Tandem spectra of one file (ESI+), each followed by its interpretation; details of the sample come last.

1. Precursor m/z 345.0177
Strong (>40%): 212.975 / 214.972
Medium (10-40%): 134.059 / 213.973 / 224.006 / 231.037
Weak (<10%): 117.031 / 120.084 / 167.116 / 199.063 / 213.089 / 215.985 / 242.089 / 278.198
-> Best ion formula, uncertain: C11H14BrN4O4+. Confidence 0.58. Retention time: 70 s.
Peak assignments: 117.031 C3H5N2O3+; 134.059 C8H8NO+; 214.972 C8H8BrO2+; 224.006 C10H11BrN+
Ranked candidates for C11H13BrN4O4 [M+H]+: Nc1ncnc2c1c(Br)cn2C1OC(CO)C(O)C1O 0.38; Nc1ncnc2c1cc(Br)n2C1OC(CO)C(O)C1O 0.06; Nc1ncc(Br)c2c1ncn2C1OC(CO)C(O)C1O 0.06; something else 0.50

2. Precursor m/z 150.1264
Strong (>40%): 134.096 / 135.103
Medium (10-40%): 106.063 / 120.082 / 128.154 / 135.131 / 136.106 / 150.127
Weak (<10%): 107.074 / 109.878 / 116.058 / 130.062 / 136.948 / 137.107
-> Best ion formula, uncertain: C10H16N+. A better scan would help confirm this. Confidence 0.89. Retention time: 201 s.
Peak assignments: 120.082 C8H10N+; 134.096 C9H12N+; 150.127 C10H16N+ (precursor)

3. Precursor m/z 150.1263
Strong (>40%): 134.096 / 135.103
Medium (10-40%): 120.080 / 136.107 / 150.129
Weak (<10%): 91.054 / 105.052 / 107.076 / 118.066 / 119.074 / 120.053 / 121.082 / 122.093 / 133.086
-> Ion formula C10H16N+; adduct and structure open. A better scan would help confirm this. Confidence 0.94. Retention time: 334 s.
Peak assignments: 91.054 C7H7+; 120.080 C8H10N+; 134.096 C9H12N+; 150.129 C10H16N+ (precursor)

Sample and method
Study organism: Scleractinia
Mass spectrometer: maXis
Preparation in this study: Scrapings from ARMS units extracted and analysed by LC-MS/MS on a Bruker maXis qTOF.
Material: ARMS unit scrapings
Method: maXis qTOF LC-MS
Setting: coral reef with pH gradient, Papua New Guinea
Title: Papua New Guinea pH gradient ARMS
Keywords: marine, coral, ARMS
